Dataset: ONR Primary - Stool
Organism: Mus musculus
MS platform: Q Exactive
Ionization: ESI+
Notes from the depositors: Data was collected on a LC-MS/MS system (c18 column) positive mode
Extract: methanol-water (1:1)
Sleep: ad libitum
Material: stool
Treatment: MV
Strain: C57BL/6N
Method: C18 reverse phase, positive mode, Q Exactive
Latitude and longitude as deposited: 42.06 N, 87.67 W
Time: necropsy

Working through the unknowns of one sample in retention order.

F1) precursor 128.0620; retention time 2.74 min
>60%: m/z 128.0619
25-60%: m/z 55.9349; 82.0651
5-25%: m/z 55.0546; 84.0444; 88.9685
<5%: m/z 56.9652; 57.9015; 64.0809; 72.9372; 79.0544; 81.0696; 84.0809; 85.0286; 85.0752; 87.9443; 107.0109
Likely inorganic or metal-containing ion. A better scan would help confirm this.

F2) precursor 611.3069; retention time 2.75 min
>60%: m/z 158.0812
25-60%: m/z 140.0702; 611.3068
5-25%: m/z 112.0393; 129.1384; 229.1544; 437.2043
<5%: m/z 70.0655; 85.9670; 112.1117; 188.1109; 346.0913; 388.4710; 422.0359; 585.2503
By mass alone: 158.0812 C7H12NO3+, 129.1384 C7H17N2+, 112.0393 C5H6NO2+.

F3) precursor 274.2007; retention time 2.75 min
>60%: m/z 274.2016 [precursor]
5-25%: m/z 55.0545 [C4H7+]; 75.9315; 79.0543 [C6H7+]; 84.0804 [C5H10N+]; 86.0960 [C5H12N+]; 114.0909 [C6H12NO+]; 126.0549 [C6H8NO2+]; 131.0489 [C9H7O+]; 152.0254
Ion formula probably C14H28NO4+.

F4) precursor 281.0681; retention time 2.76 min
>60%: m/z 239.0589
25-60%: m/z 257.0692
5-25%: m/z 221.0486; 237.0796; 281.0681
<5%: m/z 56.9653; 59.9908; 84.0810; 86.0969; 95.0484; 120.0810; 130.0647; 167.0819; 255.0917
Formula candidates: C13H14ClN2O3+ 0.18. Losses from the precursor: C2H2O to 239.0589, CO2 to 237.0796.

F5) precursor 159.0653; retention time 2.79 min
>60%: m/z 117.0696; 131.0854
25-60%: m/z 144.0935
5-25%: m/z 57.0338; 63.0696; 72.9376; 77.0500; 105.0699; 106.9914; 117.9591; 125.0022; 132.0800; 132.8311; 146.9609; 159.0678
Ion formula probably C7H11O4+. A better scan would help confirm this.

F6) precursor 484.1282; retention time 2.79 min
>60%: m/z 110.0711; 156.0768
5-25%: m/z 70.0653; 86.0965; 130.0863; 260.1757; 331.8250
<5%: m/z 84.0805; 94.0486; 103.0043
Formula candidates: C16H23N5NaO11+ 0.24. By mass alone: 156.0768 C6H10N3O2+, 130.0863 C6H12NO2+, 110.0711 C5H8N3+, 86.0965 C5H12N+, 70.0653 C4H8N+. Possible markers: 110.0711 (histidine immonium), 86.0965 (leucine or isoleucine immonium).

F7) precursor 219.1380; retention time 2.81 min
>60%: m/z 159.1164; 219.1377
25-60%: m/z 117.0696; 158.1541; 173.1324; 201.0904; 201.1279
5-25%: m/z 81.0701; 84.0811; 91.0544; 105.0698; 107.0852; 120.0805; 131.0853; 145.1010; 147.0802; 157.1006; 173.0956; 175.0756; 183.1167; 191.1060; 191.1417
Losses from the precursor: H2O to 201.1279, CH2O2 to 173.1324, C2H6O to 173.0956, C2H4O2 to 159.1164. By mass alone: 173.1324 C13H17+, 159.1164 C12H15+, 158.1541 C9H20NO+, 157.1006 C12H13+, 145.1010 C11H13+, 131.0853 C10H11+, 117.0696 C9H9+, 107.0852 C8H11+, 105.0698 C8H9+, 91.0544 C7H7+, 84.0811 C5H10N+, 81.0701 C6H9+.

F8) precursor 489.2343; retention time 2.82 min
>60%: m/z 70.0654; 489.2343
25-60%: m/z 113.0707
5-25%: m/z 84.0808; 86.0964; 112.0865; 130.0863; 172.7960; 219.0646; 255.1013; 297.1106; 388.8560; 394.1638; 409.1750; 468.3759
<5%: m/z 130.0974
Formula candidates: C24H33N4O7+ 0.12. By mass alone: 130.0974 C5H12N3O+, 130.0863 C6H12NO2+, 113.0707 C5H9N2O+, 112.0865 C5H10N3+, 86.0964 C5H12N+, 84.0808 C5H10N+, 70.0654 C4H8N+. Possible markers: 70.0654 (proline immonium).

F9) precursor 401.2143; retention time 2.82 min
>60%: m/z 401.2144 [precursor]
5-25%: m/z 70.0656 [C4H8N+]; 72.0812 [C4H10N+]; 84.0808 [C5H10N+]; 86.0965 [C5H12N+]
<5%: m/z 61.0167; 74.0966 [C4H12N+]; 74.9519; 115.1559; 116.0698 [C5H10NO2+]; 130.0858 [C6H12NO2+]; 147.1128 [C6H15N2O2+]; 163.0220; 337.0778; 354.3009
Ion formula probably C16H29N6O6+. The call may need more than this one scan.

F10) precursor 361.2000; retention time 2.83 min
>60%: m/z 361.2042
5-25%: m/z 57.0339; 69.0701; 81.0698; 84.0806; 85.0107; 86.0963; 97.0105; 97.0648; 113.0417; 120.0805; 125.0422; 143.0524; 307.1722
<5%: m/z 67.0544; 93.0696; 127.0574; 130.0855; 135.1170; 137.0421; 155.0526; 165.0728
By mass alone: 135.1170 C10H15+, 120.0805 C8H10N+, 97.0648 C6H9O+, 93.0696 C7H9+, 86.0963 C5H12N+, 84.0806 C5H10N+, 81.0698 C6H9+, 69.0701 C5H9+, 67.0544 C5H7+, 57.0339 C3H5O+. Possible markers: 120.0805 (phenylalanine immonium), 86.0963 (leucine or isoleucine immonium), 84.0806 (lysine or pipecolate immonium).

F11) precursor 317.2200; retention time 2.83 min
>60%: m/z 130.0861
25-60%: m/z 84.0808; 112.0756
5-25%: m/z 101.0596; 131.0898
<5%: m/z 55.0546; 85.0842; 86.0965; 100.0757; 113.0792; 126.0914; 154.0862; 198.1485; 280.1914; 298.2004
By mass alone: 130.0861 C6H12NO2+, 112.0756 C6H10NO+, 101.0596 C5H9O2+, 84.0808 C5H10N+. Possible markers: 84.0808 (lysine or pipecolate immonium).

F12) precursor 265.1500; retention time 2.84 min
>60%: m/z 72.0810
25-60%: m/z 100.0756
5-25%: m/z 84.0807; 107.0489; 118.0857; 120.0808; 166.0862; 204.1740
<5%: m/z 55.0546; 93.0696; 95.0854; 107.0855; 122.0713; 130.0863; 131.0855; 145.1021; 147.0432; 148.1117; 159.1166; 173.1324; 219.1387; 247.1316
Formula candidates: C9H21N4O5+ 0.23. By mass alone: 120.0808 C8H10N+, 118.0857 C5H12NO2+, 100.0756 C5H10NO+, 84.0807 C5H10N+, 72.0810 C4H10N+.

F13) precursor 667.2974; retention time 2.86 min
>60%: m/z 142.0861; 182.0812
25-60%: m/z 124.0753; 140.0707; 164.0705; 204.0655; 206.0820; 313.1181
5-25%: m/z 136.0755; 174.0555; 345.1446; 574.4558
Formula candidates: C37H44N2NaO8+ 0.11. By mass alone: 142.0861 C7H12NO2+, 140.0707 C7H10NO2+, 136.0755 C8H10NO+.

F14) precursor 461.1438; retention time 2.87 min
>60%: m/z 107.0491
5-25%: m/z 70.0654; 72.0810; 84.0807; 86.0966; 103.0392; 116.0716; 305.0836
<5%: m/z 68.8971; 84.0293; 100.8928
By mass alone: 107.0491 C7H7O+, 103.0392 C4H7O3+, 86.0966 C5H12N+, 84.0807 C5H10N+, 72.0810 C4H10N+, 70.0654 C4H8N+.

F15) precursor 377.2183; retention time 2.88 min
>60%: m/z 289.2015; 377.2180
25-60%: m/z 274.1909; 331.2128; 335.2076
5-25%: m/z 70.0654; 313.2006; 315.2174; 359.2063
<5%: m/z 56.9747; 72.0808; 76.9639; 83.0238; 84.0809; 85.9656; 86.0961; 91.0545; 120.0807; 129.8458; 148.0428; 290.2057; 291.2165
Formula candidates: C19H29N4O4+ 0.87. The first would be C19H28N4O4 as [M+H]+. Assuming C19H29N4O4+: fragment formulas: 359.2063 C19H27N4O3+, 335.2076 C17H27N4O3+, 331.2128 C18H27N4O2+, 315.2174 C18H27N4O+, 289.2015 C16H25N4O+, 274.1909 C16H24N3O+, 70.0654 C4H8N+. Losses from the precursor: C2H2O to 335.2076, CH2O2 to 331.2128.

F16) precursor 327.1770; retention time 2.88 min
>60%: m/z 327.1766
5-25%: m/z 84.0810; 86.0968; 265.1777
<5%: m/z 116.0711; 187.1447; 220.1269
By mass alone: 116.0711 C5H10NO2+, 86.0968 C5H12N+, 84.0810 C5H10N+. Possible markers: 86.0968 (leucine or isoleucine immonium), 84.0810 (lysine or pipecolate immonium).

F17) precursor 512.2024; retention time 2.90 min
>60%: m/z 327.1331 [C18H19N2O4+]
25-60%: m/z 140.0708 [C7H10NO2+]; 287.1393 [C16H19N2O3+]
5-25%: m/z 70.0656 [C4H8N+]; 72.0812 [C4H10N+]; 84.0812 [C5H10N+]; 86.0970 [C5H12N+]; 146.0605 [C9H8NO+]; 148.0761 [C9H10NO+]; 239.1180 [C15H15N2O+]; 261.1231 [C14H17N2O3+]; 267.1135 [C16H15N2O2+]; 299.1405 [C20H17N3+•]; 309.1201; 339.0995; 353.1152; 371.1248 [C19H19N2O6+]; 444.2316; 446.6721; 468.2159
<5%: m/z 99.1238; 418.4045
Ion formula probably C26H30N3O8+.

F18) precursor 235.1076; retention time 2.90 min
>60%: m/z 191.0812 [C10H11N2O2+ (C2H4O lost)]; 217.0971 [C12H13N2O2+ (H2O lost)]; 235.1076 [precursor]
5-25%: m/z 147.0915 [C9H11N2+ (C3H4O3 lost)]; 189.1020 [C11H13N2O+ (CH2O2 lost)]; 218.0992
<5%: m/z 84.0808; 93.0697; 107.0852; 121.0647; 123.0445; 133.1008; 145.0757; 161.1071 [C10H13N2+ (C2H2O3 lost)]; 173.0708 [C10H9N2O+ (C2H6O2 lost)]; 175.1118; 192.0858
Tentatively 4-(2-hydroxyethyl)-6,7-dimethyl-1H-quinoxaline-2,3-dione, Cc1cc2[nH]c(=O)c(=O)n(CCO)c2cc1C (C12H14N2O3, [M+H]+).
Candidates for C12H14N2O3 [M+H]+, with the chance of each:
- 4-(2-hydroxyethyl)-6,7-dimethyl-1H-quinoxaline-2,3-dione, Cc1cc2[nH]c(=O)c(=O)n(CCO)c2cc1C (0.56)
- not listed (0.44)

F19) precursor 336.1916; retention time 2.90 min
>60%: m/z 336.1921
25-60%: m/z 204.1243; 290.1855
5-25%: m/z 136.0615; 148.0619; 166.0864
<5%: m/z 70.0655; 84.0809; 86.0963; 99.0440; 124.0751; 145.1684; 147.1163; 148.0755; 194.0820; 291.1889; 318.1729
Composition C17H26N3O4+; not identified further. A better scan would help confirm this.

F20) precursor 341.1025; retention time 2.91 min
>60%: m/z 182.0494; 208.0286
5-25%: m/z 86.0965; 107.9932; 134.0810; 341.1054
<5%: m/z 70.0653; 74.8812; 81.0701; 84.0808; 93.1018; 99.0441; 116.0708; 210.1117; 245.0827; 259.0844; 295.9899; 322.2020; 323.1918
Ion formula probably C19H17O6+. A better scan would help confirm this. Much of the strong signal is not assigned to this ion.

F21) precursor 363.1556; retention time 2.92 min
>60%: m/z 194.0808 [C10H12NO3+]
25-60%: m/z 152.0710 [C8H10NO2+]; 166.0866 [C9H12NO2+]; 204.0314
5-25%: m/z 84.0811 [C5H10N+]; 136.0757 [C8H10NO+]; 168.0656 [C8H10NO3+]; 275.1393 [C15H19N2O3+ (C3H4O3 lost)]; 286.9150; 317.1511; 345.1464
<5%: m/z 52.0331; 56.9023; 59.0872; 61.0601; 71.0453; 86.0968 [C5H12N+]; 108.0814; 111.1278; 156.0633; 213.8253
Ion formula probably C18H23N2O6+.

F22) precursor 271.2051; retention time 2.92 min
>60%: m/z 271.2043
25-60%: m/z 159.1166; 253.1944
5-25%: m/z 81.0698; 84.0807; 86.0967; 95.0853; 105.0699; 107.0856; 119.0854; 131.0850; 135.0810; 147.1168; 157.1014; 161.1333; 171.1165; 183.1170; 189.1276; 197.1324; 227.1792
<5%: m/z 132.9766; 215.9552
Losses from the precursor: H2O to 253.1944. By mass alone: 171.1165 C13H15+, 159.1166 C12H15+, 157.1014 C12H13+, 147.1168 C11H15+, 135.0810 C9H11O+, 131.0850 C10H11+, 119.0854 C9H11+, 107.0856 C8H11+, 105.0699 C8H9+, 95.0853 C7H11+, 81.0698 C6H9+.
